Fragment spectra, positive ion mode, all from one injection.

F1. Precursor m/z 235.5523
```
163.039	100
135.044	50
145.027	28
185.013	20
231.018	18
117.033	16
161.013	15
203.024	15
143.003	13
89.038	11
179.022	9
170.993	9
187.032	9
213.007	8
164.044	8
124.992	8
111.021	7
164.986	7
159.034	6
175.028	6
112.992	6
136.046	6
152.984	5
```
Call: No formula scored well. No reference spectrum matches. Retention 2.2 min.

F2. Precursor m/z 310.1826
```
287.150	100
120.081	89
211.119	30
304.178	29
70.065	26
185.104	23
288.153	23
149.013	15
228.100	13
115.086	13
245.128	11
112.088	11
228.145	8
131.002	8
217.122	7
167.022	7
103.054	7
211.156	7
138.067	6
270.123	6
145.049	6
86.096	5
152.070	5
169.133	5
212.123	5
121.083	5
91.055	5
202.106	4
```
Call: By mass alone: 120.081 C8H10N+, 86.096 C5H12N+, 70.065 C4H8N+. Commonly read as 120.081 (phenylalanine immonium), 70.065 (proline immonium), though other structures fit. No formula scored well. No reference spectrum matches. Retention 2.9 min.

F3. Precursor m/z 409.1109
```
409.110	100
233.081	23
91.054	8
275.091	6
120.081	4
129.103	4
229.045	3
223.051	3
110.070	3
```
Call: By mass alone: 129.103 C6H13N2O+, 120.081 C8H10N+, 91.054 C7H7+. Commonly read as 120.081 (phenylalanine immonium), 91.054 (benzyl or tropylium), though other structures fit. No formula scored well. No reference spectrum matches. Retention 2.9 min.

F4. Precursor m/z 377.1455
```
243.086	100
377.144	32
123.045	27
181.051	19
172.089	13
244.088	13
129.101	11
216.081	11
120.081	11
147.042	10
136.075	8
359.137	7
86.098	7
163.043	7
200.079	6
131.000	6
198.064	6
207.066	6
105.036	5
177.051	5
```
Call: Tentatively Riboflavin, Cc1cc2nc3c(=O)[nH]c(=O)nc-3n(CC(O)C(O)C(O)CO)c2cc1C (C17H20N4O6, [M+H]+). Estimated probability 0.57. Retention 2.8 min.
Peak assignments: m/z 377.144 C17H21N4O6+ precursor; m/z 243.086 C11H15O6+; m/z 216.081 C16H10N+; m/z 177.051 C5H9N2O5+; m/z 172.089 C12H12O+•; m/z 147.042 C7H5N3O+•; m/z 136.075 C8H10NO+; m/z 129.101 C6H13N2O+; m/z 123.045 C7H7O2+; m/z 120.081 C8H10N+
Structure candidates for C17H20N4O6 [M+H]+, most likely first: Riboflavin, Cc1cc2nc3c(=O)[nH]c(=O)nc-3n(CC(O)C(O)C(O)CO)c2cc1C, p=0.57; Cc1cc2nc3[nH]c(=O)n(CC(O)C(O)C(O)CO)c(=O)c3nc2cc1C, p=0.10; Cc1cc2nc(-c3nnco3)c(=O)n(CC(O)C(O)C(O)CO)c2cc1C, p=0.09; Cc1cccc2c1nc1c(=O)n(C)c(=O)nc-1n2CC(O)C(O)C(O)CO, p=0.08; something else, p=0.16

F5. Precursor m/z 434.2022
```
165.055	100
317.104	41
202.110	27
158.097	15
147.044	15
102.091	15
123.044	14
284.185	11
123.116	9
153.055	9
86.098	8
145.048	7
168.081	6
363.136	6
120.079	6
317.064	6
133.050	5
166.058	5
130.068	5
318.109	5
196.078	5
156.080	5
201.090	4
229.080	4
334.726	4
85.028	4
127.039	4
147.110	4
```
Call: Likely formula C19H28O10 ([M+NH4]+, ion C19H32NO10+). Estimated probability 0.89. Retention 2.9 min.
Peak assignments: m/z 284.185 C15H26NO4+; m/z 168.081 C12H10N+; m/z 165.055 C9H9O3+; m/z 158.097 C11H12N+; m/z 156.080 C11H10N+; m/z 153.055 C8H9O3+; m/z 147.044 C9H7O2+; m/z 133.050 C5H9O4+; m/z 127.039 C6H7O3+; m/z 123.116 C9H15+; m/z 123.044 C7H7O2+; m/z 85.028 C4H5O2+

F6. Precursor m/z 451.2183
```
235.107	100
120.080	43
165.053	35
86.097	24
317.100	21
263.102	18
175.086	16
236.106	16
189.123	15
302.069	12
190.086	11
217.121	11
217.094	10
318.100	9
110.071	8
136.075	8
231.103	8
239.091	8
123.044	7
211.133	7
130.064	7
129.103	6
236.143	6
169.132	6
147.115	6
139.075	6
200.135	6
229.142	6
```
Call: By mass alone: 129.103 C6H13N2O+, 123.044 C7H7O2+, 120.080 C8H10N+, 110.071 C5H8N3+. Commonly read as 120.080 (phenylalanine immonium), though other structures fit. No formula scored well. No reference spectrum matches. Retention 3.1 min.

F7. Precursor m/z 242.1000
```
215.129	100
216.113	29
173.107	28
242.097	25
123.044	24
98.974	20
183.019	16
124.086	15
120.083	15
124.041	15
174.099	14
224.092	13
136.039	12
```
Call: The ion is C9H17NNaO5+. Another ion of the same compound would help confirm this. Much of the strong signal is not assigned to this ion. Retention 0.6 min.

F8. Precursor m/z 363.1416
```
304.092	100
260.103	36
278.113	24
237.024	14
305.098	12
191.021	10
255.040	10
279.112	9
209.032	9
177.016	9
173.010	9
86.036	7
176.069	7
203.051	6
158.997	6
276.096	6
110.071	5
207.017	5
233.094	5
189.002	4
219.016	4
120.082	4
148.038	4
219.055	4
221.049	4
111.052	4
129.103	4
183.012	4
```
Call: By mass alone: 110.071 C5H8N3+. Tentative formulas, best first: C15H19N6O5+ (score 0.14, explains 68%). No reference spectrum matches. Retention 0.7 min.

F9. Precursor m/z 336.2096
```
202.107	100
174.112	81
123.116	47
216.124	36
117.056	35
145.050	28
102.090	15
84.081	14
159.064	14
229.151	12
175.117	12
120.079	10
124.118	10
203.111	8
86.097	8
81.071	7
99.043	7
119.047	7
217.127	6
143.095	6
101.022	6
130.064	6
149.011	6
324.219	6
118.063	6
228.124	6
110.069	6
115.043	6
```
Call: By mass alone: 86.097 C5H12N+, 84.081 C5H10N+. No formula scored well. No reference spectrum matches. Retention 3.1 min.

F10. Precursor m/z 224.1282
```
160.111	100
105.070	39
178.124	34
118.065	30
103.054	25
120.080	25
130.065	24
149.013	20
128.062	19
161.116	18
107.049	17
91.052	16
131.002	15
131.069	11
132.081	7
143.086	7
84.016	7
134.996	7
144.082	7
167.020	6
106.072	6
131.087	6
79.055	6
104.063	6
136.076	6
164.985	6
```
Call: Losses from the precursor: CH2O2 + H2O to 160.111. By mass alone: 120.080 C8H10N+, 118.065 C8H8N+, 107.049 C7H7O+, 105.070 C8H9+, 103.054 C8H7+, 79.055 C6H7+. Commonly read as 120.080 (phenylalanine immonium), though other structures fit. No formula scored well. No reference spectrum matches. Retention 0.8 min.

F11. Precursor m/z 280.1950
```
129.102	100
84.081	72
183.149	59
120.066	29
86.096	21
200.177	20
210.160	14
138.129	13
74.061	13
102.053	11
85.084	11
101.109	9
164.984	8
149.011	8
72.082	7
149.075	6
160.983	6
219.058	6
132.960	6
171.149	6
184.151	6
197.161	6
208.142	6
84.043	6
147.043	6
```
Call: By mass alone: 86.096 C5H12N+. Commonly read as 86.096 (leucine or isoleucine immonium), though other structures fit. No formula scored well. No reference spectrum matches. Retention 1.7 min.

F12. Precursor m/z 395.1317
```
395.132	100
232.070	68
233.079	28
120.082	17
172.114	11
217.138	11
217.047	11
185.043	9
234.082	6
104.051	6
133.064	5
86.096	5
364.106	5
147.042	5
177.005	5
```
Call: Losses from the precursor: C6H10O5 to 233.079. By mass alone: 86.096 C5H12N+. No formula scored well. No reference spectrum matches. Retention 2.4 min.

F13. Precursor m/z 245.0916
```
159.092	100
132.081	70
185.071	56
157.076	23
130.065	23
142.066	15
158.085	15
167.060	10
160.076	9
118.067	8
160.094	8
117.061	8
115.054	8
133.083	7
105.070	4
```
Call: Likely formula C13H12N2O3 ([M+H]+, ion C13H13N2O3+). Likely class: Indoles and derivatives. Estimated probability 0.70. Retention 3.1 min.
Peak assignments: m/z 185.071 C11H9N2O+ (C2H4O2 lost); m/z 167.060 C11H7N2+ (C2H6O3 lost); m/z 160.076 C10H10NO+ (C3H3NO2 lost); m/z 159.092 C10H11N2+ (C3H2O3 lost); m/z 157.076 C10H9N2+ (C3H4O3 lost); m/z 142.066 C10H8N+; m/z 132.081 C9H10N+; m/z 130.065 C9H8N+; m/z 115.054 C9H7+; m/z 105.070 C8H9+
Structure candidates for C13H12N2O3 [M+H]+, most likely first: O=C(O)CC(=O)NC=Cc1c[nH]c2ccccc12 (in silico), p=0.05; 4-(1H-indol-3-yl)-2-oxopyrrolidine-3-carboxylic acid, O=C(O)C1C(=O)NCC1c1c[nH]c2ccccc12, p=0.05; something else, p=0.90

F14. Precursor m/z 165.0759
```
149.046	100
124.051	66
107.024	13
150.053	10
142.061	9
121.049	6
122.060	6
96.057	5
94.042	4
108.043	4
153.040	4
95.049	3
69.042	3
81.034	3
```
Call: Reads as siloxane background ion. Estimated probability 0.95. Retention 0.3 min.

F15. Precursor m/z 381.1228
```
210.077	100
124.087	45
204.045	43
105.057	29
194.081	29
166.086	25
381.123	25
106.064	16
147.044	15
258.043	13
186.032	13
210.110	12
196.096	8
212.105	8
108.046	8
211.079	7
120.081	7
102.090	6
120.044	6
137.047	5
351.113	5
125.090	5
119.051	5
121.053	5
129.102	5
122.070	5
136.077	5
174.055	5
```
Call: By mass alone: 129.102 C6H13N2O+, 124.087 C6H10N3+. No formula scored well. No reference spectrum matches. Retention 2.8 min.

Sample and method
Species: Malus domestica
Acquired on: maXis
Preparation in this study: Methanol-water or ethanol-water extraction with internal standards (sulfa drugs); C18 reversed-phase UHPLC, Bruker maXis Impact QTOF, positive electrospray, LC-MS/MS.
Strain: Newtown Pippin
Material: apple cider
MassIVE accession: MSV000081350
